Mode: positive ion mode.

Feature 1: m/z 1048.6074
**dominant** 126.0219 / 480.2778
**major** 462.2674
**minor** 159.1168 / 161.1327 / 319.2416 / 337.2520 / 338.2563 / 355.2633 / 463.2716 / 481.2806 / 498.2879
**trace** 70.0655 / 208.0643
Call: Small ions: 161.1327 C12H17+, 159.1168 C12H15+. Retention 192 s.

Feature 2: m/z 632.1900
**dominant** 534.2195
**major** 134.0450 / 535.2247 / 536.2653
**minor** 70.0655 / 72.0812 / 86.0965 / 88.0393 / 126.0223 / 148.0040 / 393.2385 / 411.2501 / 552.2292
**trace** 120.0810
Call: Small ions: 86.0965 C5H12N+, 70.0655 C4H8N+. Retention 179 s.

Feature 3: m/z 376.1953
**dominant** 86.0966 / 161.0960 [C11H13O+] / 189.0909 [C12H13O2+] / 207.1014 / 225.1116 [C12H17O4+]
**major** 119.0855 [C9H11+] / 132.1019 / 147.0801 [C10H11O+] / 165.0907 [C10H13O2+] / 179.1065 [C11H15O2+] / 305.1378 [C17H21O5+] / 323.1496 [C17H23O6+] / 341.1598 [C17H25O7+]
**minor** 181.0863 [C10H13O3+]
Call: Ion formula probably C17H30NO8+. Retention 179 s.

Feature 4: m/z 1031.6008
**dominant** 337.2517 / 462.2675
**major** 126.0218 / 209.1319 [C16H17+] / 227.1433 [C16H19O+] / 319.2413 / 463.2698 / 480.2795
**minor** 159.1172 [C12H15+] / 199.1475 [C15H19+] / 208.0643 / 338.2559 / 481.2809 / 498.2891
Call: Ion formula probably C58H88NaO14+. Another ion of the same compound would help confirm this. Retention 214 s.

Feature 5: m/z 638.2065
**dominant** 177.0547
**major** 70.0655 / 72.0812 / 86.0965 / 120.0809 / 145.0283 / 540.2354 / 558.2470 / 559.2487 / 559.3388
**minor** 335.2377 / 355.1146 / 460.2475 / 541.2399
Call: Small ions: 120.0809 C8H10N+, 86.0965 C5H12N+, 72.0812 C4H10N+, 70.0655 C4H8N+. Possible markers: 120.0809 (phenylalanine immonium), 86.0965 (leucine or isoleucine immonium), 70.0655 (proline immonium). Retention 181 s.

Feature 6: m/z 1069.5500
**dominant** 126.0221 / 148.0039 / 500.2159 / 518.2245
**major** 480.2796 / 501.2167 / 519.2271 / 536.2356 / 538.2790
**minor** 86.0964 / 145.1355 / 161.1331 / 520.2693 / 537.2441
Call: Small ions: 161.1331 C12H17+, 86.0964 C5H12N+. Retention 192 s.

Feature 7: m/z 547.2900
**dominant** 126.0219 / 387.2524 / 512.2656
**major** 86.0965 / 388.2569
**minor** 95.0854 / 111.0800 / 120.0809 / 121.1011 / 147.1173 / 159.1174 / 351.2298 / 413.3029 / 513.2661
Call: Small ions: 159.1174 C12H15+, 147.1173 C11H15+, 121.1011 C9H13+, 120.0809 C8H10N+, 95.0854 C7H11+, 86.0965 C5H12N+. Possible markers: 86.0965 (leucine or isoleucine immonium). Retention 202 s.

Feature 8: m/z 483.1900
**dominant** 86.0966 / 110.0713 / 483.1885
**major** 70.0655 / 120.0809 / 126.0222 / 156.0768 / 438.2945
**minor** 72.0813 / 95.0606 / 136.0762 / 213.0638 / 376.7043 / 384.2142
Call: Small ions: 136.0762 C8H10NO+, 120.0809 C8H10N+, 95.0606 C5H7N2+, 86.0966 C5H12N+, 72.0813 C4H10N+, 70.0655 C4H8N+. Possible markers: 120.0809 (phenylalanine immonium), 86.0966 (leucine or isoleucine immonium), 70.0655 (proline immonium). Retention 172 s.

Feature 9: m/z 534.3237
**dominant** 126.0219 [C2H8NO3S+]
**major** 337.2521 [C24H33O+] / 462.2671 [C26H40NO4S+] / 480.2774 [C26H42NO5S+]
**minor** 147.1168 [C11H15+] / 159.1169 [C12H15+] / 161.1325 [C12H17+] / 199.1480 [C15H19+] / 208.0637 [C7H14NO4S+] / 319.2416 [C24H31+] / 338.2556 / 355.2634 [C24H35O2+] / 463.2704 / 481.2808
Call: Ion formula probably C30H48NO5S+. Retention 187 s.

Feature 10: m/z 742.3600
**dominant** 86.0964 [C5H12N+] / 159.0918 [C10H11N2+]
**major** 120.0806 [C8H10N+] / 233.1648 [C14H21N2O+]
**minor** 70.0653 [C4H8N+] / 84.0444 [C4H6NO+] / 136.0754 [C8H10NO+] / 140.0681 / 147.0769 [C5H11N2O3+] / 170.0600 [C11H8NO+] / 292.0317 [C10H6N5O6+] / 296.1215 / 322.1544 [C19H20N3O2+] / 519.6721
Call: Likely formula C39H47N7O8 ([M+H]+, ion C39H48N7O8+). This scan alone may not settle the call. Retention 175 s.

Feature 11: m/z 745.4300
**dominant** 86.0965 [C5H12N+] / 187.1075 [C8H15N2O3+]
**major** 70.0655 [C4H8N+] / 72.0810 [C4H10N+] / 101.0709 [C4H9N2O+] / 110.0713 [C5H8N3+] / 120.0807 [C8H10N+] / 136.0755 [C8H10NO+] / 173.1290 [C8H17N2O2+] / 276.1337 [C14H18N3O3+] / 389.2190
**minor** 155.0811 [C7H11N2O2+] / 159.0912 [C10H11N2+] / 231.1124 [C13H15N2O2+]
Call: Ion formula probably C36H57N8O9+. Retention 176 s.

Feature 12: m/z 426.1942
**dominant** 165.0911 [C10H13O2+]
**major** 203.1070 [C13H15O2+] / 301.1795 [C19H25O3+] / 426.1940 [C21H32NO6S+ precursor]
**minor** 86.0965 [C5H12N+] / 93.0699 [C7H9+] / 126.0220 [C2H8NO3S+] / 149.0962 [C10H13O+] / 166.0939 / 177.0908 [C11H13O2+] / 189.0908 [C12H13O2+] / 208.0638 [C7H14NO4S+] / 283.1683 [C19H23O2+] / 302.1824
Call: Likely formula C21H31NO6S ([M+H]+, ion C21H32NO6S+). Retention 202 s.

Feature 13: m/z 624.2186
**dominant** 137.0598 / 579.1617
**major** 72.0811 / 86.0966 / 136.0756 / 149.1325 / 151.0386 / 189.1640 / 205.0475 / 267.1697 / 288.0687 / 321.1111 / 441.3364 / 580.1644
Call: Mass differences fit C2H7N to 579.1617. Small ions: 149.1325 C11H17+, 86.0966 C5H12N+, 72.0811 C4H10N+. Possible markers: 86.0966 (leucine or isoleucine immonium). Retention 196 s.

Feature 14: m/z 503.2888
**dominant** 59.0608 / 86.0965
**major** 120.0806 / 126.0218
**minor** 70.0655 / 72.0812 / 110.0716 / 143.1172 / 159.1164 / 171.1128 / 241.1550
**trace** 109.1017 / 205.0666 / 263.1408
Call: Small ions: 120.0806 C8H10N+, 86.0965 C5H12N+, 72.0812 C4H10N+, 70.0655 C4H8N+, 59.0608 C2H7N2+. Possible markers: 120.0806 (phenylalanine immonium), 86.0965 (leucine or isoleucine immonium). Ranked ion formulas (unconfirmed): C23H43N4O6S+ (score 0.09, explains 100%). Retention 172 s.

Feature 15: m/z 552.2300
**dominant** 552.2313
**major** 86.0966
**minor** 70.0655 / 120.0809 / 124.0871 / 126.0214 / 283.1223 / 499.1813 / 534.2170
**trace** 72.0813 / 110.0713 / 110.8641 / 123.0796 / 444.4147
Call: Small ions: 120.0809 C8H10N+, 86.0966 C5H12N+, 72.0813 C4H10N+, 70.0655 C4H8N+. Possible markers: 120.0809 (phenylalanine immonium), 86.0966 (leucine or isoleucine immonium), 70.0655 (proline immonium). Retention 197 s.

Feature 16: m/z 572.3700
**dominant** 72.0811 [C4H10N+] / 86.0965 [C5H12N+]
**major** 70.0655 [C4H8N+] / 120.0809 [C8H10N+] / 136.0756 [C8H10NO+] / 185.1649 / 200.1392 / 201.1236 / 213.1595 / 228.1344 / 328.1867 [C13H31NO6P+] / 341.2192
**minor** 87.0998 / 199.1798
Call: Ion formula probably C30H55NO7P+. The call may need more than this one scan. Retention 181 s.

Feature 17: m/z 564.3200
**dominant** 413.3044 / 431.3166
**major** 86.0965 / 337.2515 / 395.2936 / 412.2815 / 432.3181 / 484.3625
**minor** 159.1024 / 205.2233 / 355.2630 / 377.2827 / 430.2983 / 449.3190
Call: The ion is C27H50NO9S+. Retention 203 s.

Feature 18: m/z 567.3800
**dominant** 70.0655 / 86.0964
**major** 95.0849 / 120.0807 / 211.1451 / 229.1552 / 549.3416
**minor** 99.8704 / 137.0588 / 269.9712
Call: Small ions: 120.0807 C8H10N+, 95.0849 C7H11+, 86.0964 C5H12N+, 70.0655 C4H8N+. Possible markers: 120.0807 (phenylalanine immonium), 86.0964 (leucine or isoleucine immonium), 70.0655 (proline immonium). Retention 199 s.

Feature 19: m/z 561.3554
**dominant** 126.0219 [C2H8NO3S+]
**major** 72.0811 [C4H10N+] / 86.0966 [C5H12N+] / 337.2526 [C16H37N2O3S+] / 462.2674 [C26H40NO4S+] / 480.2788 [C26H42NO5S+] / 481.2806
**minor** 70.0655 [C4H8N+] / 120.0804 [C8H10N+] / 121.1012 [C9H13+] / 129.1022 [C6H13N2O+] / 159.1169 [C12H15+] / 319.2424 [C16H35N2O2S+] / 463.2722
Call: Ion formula probably C28H53N2O7S+. Retention 190 s.
Chance of each structure for C28H49NO7S [M+NH4]+: CCC1C(O)C2C3CCC(C(C)CCC(=O)NCCS(=O)(=O)O)C3(C)CC(O)C2C2(C)CCC(O)CC12: 10%; COC1(OC)CCC2(C)C(CC(O)C3C2CCC2(C)C(C(C)CCC(=O)NCCS(=O)(=O)O)CCC32)C1 (in silico): 6%; none of these: 84%

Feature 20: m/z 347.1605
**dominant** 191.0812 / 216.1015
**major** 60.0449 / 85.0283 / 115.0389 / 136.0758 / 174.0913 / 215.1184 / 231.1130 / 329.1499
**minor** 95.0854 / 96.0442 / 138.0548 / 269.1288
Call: Mass differences fit H2O to 329.1499, C5H8O4 to 215.1184. Ranked ion formulas (unconfirmed): C18H23N2O5+ (score 0.85, explains 93%). If right, neutral C18H22N2O5, [M+H]+. Assuming C18H23N2O5+: peaks explained: 329.1499 C18H21N2O4+, 269.1288 C16H17N2O2+, 231.1130 C13H15N2O2+, 216.1015 C13H14NO2+, 215.1184 C13H15N2O+, 191.0812 C10H11N2O2+, 174.0913 C11H12NO+, 138.0548 C7H8NO2+, 136.0758 C8H10NO+, 115.0389 C5H7O3+, 96.0442 C5H6NO+, 95.0854 C7H11+, 85.0283 C4H5O2+, 60.0449 C2H6NO+. Retention 205 s.

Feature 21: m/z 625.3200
**dominant** 70.0654 [C4H8N+] / 86.0966 [C5H12N+] / 120.0808 [C8H10N+]
**major** 72.0811 [C4H10N+] / 180.1016 [C10H14NO2+] / 292.1196 [C15H18NO5+] / 377.1725 [C19H25N2O6+] / 470.2271 [C25H32N3O6+] / 500.2411
**minor** 136.0757 [C8H10NO+] / 140.0686 [C5H8N4O+•] / 301.1532 [C17H21N2O3+] / 482.2302 / 503.6678
Call: Likely formula C33H44N4O8 ([M+H]+, ion C33H45N4O8+). Retention 178 s.

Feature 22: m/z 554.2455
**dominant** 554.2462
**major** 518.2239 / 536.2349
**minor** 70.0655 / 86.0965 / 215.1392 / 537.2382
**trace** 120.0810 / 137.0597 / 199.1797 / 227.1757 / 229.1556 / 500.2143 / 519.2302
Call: Mass differences fit H2O to 536.2349, 2 H2O to 518.2239, 3 H2O to 500.2143. Small ions: 120.0810 C8H10N+, 86.0965 C5H12N+, 70.0655 C4H8N+. Possible markers: 86.0965 (leucine or isoleucine immonium), 70.0655 (proline immonium). Retention 188 s.

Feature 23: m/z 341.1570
**dominant** 217.0709 [C9H13O6+]
**major** 126.0219 / 147.0805 [C10H11O+] / 161.0964 [C11H13O+] / 189.0905 [C12H13O2+] / 189.1636 [C14H21+] / 207.1018 [C12H15O3+] / 305.1385 / 323.1490
**minor** 81.0699 [C6H9+] / 95.0858 [C7H11+] / 109.1012 [C8H13+] / 119.0857 [C9H11+] / 133.1012 [C10H13+]
Call: Ion formula probably C15H26NaO7+. The call may need more than this one scan. Retention 178 s.

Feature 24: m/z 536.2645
**dominant** 148.0039
**major** 411.2507 [C24H36NaO4+] / 536.2661 [C26H43NNaO7S+ precursor]
**minor** 393.2400 / 412.2546 / 518.2543 [C26H41NNaO6S+]
**trace** 500.2438
Call: Tentatively CC(CCC(=O)NCCS(=O)(=O)O)C1CCC2C3C(O)CC4CC(O)CCC4(C)C3CC(=O)C12C or a related isomer (C26H43NO7S, [M+Na]+). Class: Steroids and steroid derivatives. Retention 196 s.

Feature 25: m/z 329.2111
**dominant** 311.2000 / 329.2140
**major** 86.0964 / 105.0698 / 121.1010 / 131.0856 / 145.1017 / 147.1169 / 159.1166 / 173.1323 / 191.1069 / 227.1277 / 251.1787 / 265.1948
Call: Mass differences fit H2O to 311.2000, CH2O2 + H2O to 265.1948. Small ions: 173.1323 C13H17+, 159.1166 C12H15+, 147.1169 C11H15+, 145.1017 C11H13+, 131.0856 C10H11+, 121.1010 C9H13+, 105.0698 C8H9+, 86.0964 C5H12N+. Possible markers: 86.0964 (leucine or isoleucine immonium). Retention 175 s.

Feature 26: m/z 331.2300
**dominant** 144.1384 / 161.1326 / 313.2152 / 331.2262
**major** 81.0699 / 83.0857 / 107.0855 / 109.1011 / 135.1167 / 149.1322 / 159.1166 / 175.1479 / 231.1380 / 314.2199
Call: Small ions: 109.1011 C8H13+, 107.0855 C8H11+, 83.0857 C6H11+, 81.0699 C6H9+. Retention 214 s.

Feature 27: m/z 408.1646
**dominant** 313.1063 [C18H17O5+] / 355.1178 [C20H19O6+]
**major** 356.1212
**minor** 86.0965 / 239.1644 [C14H23O3+] / 271.0962 [C16H15O4+] / 281.0804 [C17H13O4+] / 314.1102 / 353.2487 / 373.1286 [C20H21O7+]
**trace** 374.1309
Call: Tentatively COc1cc(CCC(=O)O)cc(-c2cc(CCC(=O)O)cc(OC)c2O)c1O (C20H22O8, [M+NH4]+). Retention 182 s.
Chance of each structure for C20H22O8 [M+NH4]+: COc1cc(CCC(=O)O)cc(-c2cc(CCC(=O)O)cc(OC)c2O)c1O: 62%; none of these: 38%

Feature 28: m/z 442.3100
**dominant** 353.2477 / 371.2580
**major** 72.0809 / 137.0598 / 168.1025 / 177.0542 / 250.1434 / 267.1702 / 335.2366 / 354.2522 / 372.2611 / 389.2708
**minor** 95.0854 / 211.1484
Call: Small ions: 95.0854 C7H11+, 72.0809 C4H10N+. Retention 203 s.

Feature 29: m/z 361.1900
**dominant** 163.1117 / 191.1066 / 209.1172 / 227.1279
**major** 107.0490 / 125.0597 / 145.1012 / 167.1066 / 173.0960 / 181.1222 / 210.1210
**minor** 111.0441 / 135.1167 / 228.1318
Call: Small ions: 145.1012 C11H13+, 135.1167 C10H15+. Retention 182 s.

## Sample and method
Organism or sample type: Mus musculus
Acquired on: Q Exactive
Preparation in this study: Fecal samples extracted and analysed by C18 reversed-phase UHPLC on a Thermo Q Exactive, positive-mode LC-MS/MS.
Strain: C57BL/6N
Treatment: sleep disruption
Material: feces
Medium: high-fat diet
Method: C18 RP UHPLC, Q Exactive, positive mode
Latitude and longitude as deposited: 42.06 N, 87.67 W
Time: before sleep disruption
Dataset: ONR MouseStudy
Tags: Sleep Disruption
